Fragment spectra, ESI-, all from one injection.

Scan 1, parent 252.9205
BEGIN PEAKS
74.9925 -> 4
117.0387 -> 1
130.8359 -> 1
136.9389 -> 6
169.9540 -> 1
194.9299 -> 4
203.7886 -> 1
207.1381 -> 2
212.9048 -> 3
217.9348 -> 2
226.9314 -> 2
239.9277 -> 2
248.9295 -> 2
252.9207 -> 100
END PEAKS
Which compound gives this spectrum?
Likely inorganic or metal-containing ion. A better scan would help confirm this. Observed at 964 s. Energy setting: 35.

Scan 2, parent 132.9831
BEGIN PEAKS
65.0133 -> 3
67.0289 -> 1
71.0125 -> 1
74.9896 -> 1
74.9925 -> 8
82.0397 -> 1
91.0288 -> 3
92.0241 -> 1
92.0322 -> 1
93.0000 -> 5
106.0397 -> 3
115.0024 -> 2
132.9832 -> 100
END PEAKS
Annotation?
Fragments with one fitting formula: 71.0125 C3H3O2-. Observed at 974 s. Energy setting: 35.

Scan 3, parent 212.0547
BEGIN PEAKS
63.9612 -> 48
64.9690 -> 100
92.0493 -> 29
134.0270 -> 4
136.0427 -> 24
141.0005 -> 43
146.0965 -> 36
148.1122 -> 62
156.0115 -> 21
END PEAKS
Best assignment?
Best ion formula, uncertain: C9H10NO5-. This spectrum alone may not be enough to confirm it. The spectrum may be mixed. Observed at 961 s. Energy setting: 35.

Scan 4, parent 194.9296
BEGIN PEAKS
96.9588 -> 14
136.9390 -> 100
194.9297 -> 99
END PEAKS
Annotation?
Likely inorganic or metal-containing ion. Observed at 967 s. Energy setting: 35.

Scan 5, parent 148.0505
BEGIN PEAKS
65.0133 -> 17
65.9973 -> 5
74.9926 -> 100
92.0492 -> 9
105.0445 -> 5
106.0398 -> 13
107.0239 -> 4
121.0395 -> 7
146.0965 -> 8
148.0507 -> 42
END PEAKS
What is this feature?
Neutral losses: C2H2O to 106.0398. Fragments with one fitting formula: 92.0492 C6H6N-. Observed at 968 s. Energy setting: 35.

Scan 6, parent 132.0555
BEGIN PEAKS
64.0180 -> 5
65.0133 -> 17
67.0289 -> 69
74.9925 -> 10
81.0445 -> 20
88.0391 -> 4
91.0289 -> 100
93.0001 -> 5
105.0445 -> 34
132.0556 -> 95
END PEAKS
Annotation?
Neutral losses: HCN to 105.0445. Fragments with one fitting formula: 105.0445 C6H5N2-, 91.0289 C5H3N2-. Observed at 977 s. Energy setting: 35.

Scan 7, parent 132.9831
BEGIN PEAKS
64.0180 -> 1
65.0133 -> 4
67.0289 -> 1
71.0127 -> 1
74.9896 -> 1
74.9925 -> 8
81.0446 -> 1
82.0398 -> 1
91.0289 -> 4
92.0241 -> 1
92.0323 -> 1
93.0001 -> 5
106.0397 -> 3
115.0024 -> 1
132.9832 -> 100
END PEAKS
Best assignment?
Fragments with one fitting formula: 71.0127 C3H3O2-. Observed at 961 s. Energy setting: 35.

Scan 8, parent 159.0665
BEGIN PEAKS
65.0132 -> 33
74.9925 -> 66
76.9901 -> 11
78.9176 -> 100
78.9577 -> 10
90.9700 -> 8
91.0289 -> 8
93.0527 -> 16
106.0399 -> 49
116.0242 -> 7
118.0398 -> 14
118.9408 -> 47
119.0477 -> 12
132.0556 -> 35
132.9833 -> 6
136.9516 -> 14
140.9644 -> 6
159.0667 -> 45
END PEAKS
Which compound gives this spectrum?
Best ion formula, uncertain: C8H7N4-. This spectrum alone may not be enough to confirm it. Observed at 972 s. Energy setting: 35.

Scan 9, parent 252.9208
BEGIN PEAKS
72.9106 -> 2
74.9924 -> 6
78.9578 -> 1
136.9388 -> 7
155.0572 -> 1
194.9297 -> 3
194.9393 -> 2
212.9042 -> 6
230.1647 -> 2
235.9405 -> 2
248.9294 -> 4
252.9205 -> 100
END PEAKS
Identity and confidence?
Likely inorganic or metal-containing ion. Observed at 979 s. Energy setting: 35.

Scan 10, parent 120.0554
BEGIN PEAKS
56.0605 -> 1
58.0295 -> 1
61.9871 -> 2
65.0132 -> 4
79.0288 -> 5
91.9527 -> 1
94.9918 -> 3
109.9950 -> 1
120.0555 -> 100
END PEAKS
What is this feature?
Fragments with one fitting formula: 79.0288 C4H3N2-, 58.0295 C2H4NO-. Observed at 976 s. Energy setting: 35.

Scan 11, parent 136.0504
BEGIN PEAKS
63.9613 -> 9
65.0132 -> 10 C3HN2- loss of C3H5NO
66.0084 -> 8
67.0289 -> 14 C3H3N2- loss of C3H3NO
78.9578 -> 100
81.0446 -> 9 C4H5N2- loss of C2HNO
94.0397 -> 10 C4H4N3- loss of C2H2O
94.9479 -> 7
95.0238 -> 12 C4H3N2O- loss of C2H3N
96.0316 -> 24 C4H4N2O-•
109.0394 -> 18 C5H5N2O- loss of HCN
118.0399 -> 24 C6H4N3- loss of H2O
136.0505 -> 80 C6H6N3O- precursor
END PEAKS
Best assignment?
C6H6N3O-; most likely C6H7N3O as [M-H]-. No structure assigned. A better scan would help confirm this. Observed at 978 s. Energy setting: 35.

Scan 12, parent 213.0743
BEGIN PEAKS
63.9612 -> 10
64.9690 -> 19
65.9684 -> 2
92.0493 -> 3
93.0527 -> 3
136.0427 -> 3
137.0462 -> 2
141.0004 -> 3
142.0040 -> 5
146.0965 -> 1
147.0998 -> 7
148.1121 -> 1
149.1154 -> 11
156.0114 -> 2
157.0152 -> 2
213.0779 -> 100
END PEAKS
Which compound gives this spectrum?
Fragments with one fitting formula: 92.0493 C6H6N-. The spectrum may be mixed. Observed at 962 s. Energy setting: 35.

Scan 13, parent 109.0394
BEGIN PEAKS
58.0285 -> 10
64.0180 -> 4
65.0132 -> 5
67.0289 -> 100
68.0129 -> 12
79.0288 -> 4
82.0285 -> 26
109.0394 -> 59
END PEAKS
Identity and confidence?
Neutral losses: HCN to 82.0285, C2H2O to 67.0289. Fragments with one fitting formula: 82.0285 C4H4NO-, 68.0129 C3H2NO-, 67.0289 C3H3N2-. Observed at 975 s. Energy setting: 35.

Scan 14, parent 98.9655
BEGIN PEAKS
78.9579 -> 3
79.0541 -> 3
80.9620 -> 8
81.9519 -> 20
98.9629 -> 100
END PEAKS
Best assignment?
Likely inorganic or metal-containing ion. The spectrum may be mixed. Observed at 979 s. Energy setting: 35.

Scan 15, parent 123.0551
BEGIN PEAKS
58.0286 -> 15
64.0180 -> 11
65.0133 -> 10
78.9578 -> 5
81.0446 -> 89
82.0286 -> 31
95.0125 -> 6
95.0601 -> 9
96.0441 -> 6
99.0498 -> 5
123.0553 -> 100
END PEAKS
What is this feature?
Neutral losses: CO to 95.0601, C2H2O to 81.0446. Fragments with one fitting formula: 95.0601 C5H7N2-, 82.0286 C4H4NO-, 81.0446 C4H5N2-, 64.0180 C4H2N-. Observed at 970 s. Energy setting: 35.

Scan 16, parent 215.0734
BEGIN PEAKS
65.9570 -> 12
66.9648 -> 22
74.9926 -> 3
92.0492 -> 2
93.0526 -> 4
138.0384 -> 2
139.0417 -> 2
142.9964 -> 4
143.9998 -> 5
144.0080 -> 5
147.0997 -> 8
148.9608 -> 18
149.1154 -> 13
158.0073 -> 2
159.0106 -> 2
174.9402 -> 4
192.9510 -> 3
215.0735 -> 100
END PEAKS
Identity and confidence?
No confident match or formula. Observed at 975 s. Energy setting: 35.

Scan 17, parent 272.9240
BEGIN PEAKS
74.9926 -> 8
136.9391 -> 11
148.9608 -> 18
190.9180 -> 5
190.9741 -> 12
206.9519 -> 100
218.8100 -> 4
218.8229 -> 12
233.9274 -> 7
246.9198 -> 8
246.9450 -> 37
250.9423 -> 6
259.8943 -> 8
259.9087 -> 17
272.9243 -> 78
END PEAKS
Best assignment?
Likely inorganic or metal-containing ion. Observed at 962 s. Energy setting: 35.

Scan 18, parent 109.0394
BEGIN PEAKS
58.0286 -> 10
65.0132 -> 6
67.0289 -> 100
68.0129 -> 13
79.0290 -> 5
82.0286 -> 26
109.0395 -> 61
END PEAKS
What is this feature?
Neutral losses: HCN to 82.0286, C2H2O to 67.0289. Fragments with one fitting formula: 82.0286 C4H4NO-, 79.0290 C4H3N2-, 68.0129 C3H2NO-, 67.0289 C3H3N2-. Observed at 965 s. Energy setting: 35.

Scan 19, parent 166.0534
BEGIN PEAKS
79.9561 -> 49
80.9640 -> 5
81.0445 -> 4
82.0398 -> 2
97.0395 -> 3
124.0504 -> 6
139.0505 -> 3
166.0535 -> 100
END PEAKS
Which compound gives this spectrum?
Unassigned. Observed at 974 s. Energy setting: 35.

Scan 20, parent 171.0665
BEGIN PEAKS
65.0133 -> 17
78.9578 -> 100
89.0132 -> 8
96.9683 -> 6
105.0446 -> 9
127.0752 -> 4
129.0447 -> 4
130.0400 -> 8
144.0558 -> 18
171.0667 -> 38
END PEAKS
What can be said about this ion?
Best ion formula, uncertain: C9H7N4-. May be an in-source fragment. Observed at 972 s. Energy setting: 35.

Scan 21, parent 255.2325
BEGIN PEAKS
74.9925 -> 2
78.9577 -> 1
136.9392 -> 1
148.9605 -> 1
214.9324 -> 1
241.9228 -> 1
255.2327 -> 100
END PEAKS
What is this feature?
Likely inorganic or metal-containing ion. Observed at 965 s. Energy setting: 35.

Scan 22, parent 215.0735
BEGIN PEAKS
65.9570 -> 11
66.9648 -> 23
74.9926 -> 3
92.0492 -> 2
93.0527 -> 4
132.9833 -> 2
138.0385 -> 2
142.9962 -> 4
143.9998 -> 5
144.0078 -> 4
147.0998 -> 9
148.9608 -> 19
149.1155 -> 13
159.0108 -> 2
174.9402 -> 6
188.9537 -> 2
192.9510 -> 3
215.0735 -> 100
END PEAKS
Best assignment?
No confident match or formula. Observed at 962 s. Energy setting: 35.

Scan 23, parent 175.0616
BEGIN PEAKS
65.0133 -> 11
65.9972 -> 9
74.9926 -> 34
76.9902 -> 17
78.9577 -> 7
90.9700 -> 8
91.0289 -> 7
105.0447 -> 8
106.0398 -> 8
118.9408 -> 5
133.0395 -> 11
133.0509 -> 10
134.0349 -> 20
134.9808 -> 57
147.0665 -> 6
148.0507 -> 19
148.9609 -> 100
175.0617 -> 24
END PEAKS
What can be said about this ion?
Best ion formula, uncertain: C7H11O5-. A better scan would help confirm this. Some main peaks are unassigned, so the spectrum may be mixed. Observed at 971 s. Energy setting: 35.

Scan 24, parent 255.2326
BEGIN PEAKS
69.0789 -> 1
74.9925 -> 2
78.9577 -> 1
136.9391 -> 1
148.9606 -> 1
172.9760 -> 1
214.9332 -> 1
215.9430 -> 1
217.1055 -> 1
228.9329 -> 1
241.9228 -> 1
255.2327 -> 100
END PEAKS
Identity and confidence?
Likely inorganic or metal-containing ion. Observed at 978 s. Energy setting: 35.

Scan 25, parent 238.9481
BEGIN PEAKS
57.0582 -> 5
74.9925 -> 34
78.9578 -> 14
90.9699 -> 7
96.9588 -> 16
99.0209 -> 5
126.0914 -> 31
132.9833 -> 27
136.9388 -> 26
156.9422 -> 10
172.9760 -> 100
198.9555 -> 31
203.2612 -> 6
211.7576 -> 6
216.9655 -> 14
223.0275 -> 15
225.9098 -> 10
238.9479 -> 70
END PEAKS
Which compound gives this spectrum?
Likely inorganic or metal-containing ion. Observed at 971 s. Energy setting: 35.

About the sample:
Acquired on: Q Exactive
Treatment: 13C7,15N-labelled homarine
Material: marine particulate matter on filter
Setting: Puget Sound seawater, 8 m depth, summer
Latitude and longitude as deposited: 48.15 N, 123.01 W
Method: HILIC negative mode DDA
Dose: 90 nM
Time: 96 hours
Study: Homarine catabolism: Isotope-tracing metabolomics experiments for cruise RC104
